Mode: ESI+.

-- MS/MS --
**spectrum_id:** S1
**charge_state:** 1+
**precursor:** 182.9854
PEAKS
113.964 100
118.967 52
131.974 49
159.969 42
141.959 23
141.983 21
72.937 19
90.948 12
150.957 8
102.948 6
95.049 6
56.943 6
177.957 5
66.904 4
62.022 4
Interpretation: Likely inorganic or metal-containing ion. Retention time: 3.3 min.

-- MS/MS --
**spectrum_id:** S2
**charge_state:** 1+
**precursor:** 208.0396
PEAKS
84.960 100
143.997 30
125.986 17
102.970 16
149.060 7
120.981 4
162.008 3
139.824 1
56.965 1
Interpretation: Reads as calcium adduct ion (CaC7H10N3O2+). Retention time: 3.4 min.

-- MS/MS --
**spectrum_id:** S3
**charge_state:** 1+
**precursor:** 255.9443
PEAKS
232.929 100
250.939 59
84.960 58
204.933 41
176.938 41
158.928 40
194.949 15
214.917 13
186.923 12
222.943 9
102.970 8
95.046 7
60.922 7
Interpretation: Likely inorganic or metal-containing ion. Retention time: 3.4 min.

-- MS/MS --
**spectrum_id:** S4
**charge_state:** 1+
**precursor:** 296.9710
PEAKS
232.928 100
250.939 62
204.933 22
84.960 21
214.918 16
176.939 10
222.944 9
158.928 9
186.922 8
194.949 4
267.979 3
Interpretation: Likely inorganic or metal-containing ion. Retention time: 3.4 min.

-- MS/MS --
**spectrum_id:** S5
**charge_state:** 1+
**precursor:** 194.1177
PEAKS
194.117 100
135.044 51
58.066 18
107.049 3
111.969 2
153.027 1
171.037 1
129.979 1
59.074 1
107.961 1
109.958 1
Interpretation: [M]+ of C11H16NO2; best candidate, uncertain: (4-carboxyphenyl)methyl-trimethylazanium, C[N+](C)(C)Cc1ccc(C(=O)O)cc1. Retention time: 3.5 min.
Chance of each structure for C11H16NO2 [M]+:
- (4-carboxyphenyl)methyl-trimethylazanium, C[N+](C)(C)Cc1ccc(C(=O)O)cc1 (0.58)
- (3-carboxyphenyl)methyl-trimethylazanium, C[N+](C)(C)Cc1cccc(C(=O)O)c1 (0.06)
- not listed (0.36)
Assigned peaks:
- 194.117: C11H16NO2+ precursor
- 135.044: C8H7O2+ (loss of C3H9N)
- 107.049: C7H7O+ (loss of C4H9NO)
- 58.066: C3H8N+

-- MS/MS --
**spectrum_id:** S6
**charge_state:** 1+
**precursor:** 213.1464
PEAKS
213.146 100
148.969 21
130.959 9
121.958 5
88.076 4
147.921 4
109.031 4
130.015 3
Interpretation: Likely inorganic or metal-containing ion. A better scan would help confirm this. Retention time: 3.5 min.

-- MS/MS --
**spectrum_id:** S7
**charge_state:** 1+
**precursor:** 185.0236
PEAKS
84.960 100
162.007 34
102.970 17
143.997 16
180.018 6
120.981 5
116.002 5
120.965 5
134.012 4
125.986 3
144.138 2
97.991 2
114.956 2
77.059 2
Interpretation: Reads as calcium adduct ion (CaC5H9N2O3+). Retention time: 3.6 min.

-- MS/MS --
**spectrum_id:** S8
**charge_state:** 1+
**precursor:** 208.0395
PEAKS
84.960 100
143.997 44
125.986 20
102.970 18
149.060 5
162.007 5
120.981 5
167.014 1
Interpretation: Reads as calcium adduct ion (CaC7H10N3O2+). Retention time: 3.8 min.

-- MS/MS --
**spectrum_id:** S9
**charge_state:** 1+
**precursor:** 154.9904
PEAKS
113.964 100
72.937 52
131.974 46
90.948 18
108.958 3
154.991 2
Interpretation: Likely inorganic or metal-containing ion. Retention time: 3.8 min.

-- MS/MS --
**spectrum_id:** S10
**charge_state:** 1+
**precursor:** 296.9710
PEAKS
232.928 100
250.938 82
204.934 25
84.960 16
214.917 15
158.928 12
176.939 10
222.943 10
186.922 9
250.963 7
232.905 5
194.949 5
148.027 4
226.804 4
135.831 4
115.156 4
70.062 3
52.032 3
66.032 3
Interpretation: Likely inorganic or metal-containing ion. Retention time: 3.8 min.

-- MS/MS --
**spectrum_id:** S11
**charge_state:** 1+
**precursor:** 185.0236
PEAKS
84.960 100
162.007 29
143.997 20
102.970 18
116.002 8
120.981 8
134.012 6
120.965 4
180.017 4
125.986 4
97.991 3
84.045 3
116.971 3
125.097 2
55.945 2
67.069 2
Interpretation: Reads as calcium adduct ion (CaC5H9N2O3+). Retention time: 3.9 min.

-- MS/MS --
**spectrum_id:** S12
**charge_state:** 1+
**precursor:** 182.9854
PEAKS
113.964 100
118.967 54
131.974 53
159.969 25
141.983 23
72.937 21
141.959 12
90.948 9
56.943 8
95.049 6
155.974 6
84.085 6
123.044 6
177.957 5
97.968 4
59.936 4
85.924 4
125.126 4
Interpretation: Likely inorganic or metal-containing ion. Retention time: 4.0 min.

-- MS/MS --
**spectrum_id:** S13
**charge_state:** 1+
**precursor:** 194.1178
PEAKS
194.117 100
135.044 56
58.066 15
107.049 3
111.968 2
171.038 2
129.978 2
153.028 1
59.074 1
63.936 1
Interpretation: [M]+ of C11H16NO2; best candidate, uncertain: (4-carboxyphenyl)methyl-trimethylazanium, C[N+](C)(C)Cc1ccc(C(=O)O)cc1. Retention time: 4.0 min.
Chance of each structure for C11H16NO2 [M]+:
- (4-carboxyphenyl)methyl-trimethylazanium, C[N+](C)(C)Cc1ccc(C(=O)O)cc1 (0.58)
- (3-carboxyphenyl)methyl-trimethylazanium, C[N+](C)(C)Cc1cccc(C(=O)O)c1 (0.06)
- not listed (0.36)
Assigned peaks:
- 194.117: C11H16NO2+ precursor
- 135.044: C8H7O2+ (loss of C3H9N)
- 107.049: C7H7O+ (loss of C4H9NO)
- 58.066: C3H8N+

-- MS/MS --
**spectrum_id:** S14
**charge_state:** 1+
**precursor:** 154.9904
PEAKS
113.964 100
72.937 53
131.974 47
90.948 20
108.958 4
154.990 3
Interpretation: Likely inorganic or metal-containing ion. Retention time: 4.1 min.

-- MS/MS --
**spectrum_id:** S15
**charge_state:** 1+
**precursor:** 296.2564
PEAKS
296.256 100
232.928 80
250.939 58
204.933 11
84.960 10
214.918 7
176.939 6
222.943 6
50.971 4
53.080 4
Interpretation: Likely inorganic or metal-containing ion. Retention time: 4.3 min.

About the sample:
Acquired on: Q Exactive
Run details: drug class: beta-lactam; treatment: Cephalexin; material: drug tablet or capsule; method: C18 reverse phase, positive ESI, Q Exactive; extract: methanol-water (1:1)
Study: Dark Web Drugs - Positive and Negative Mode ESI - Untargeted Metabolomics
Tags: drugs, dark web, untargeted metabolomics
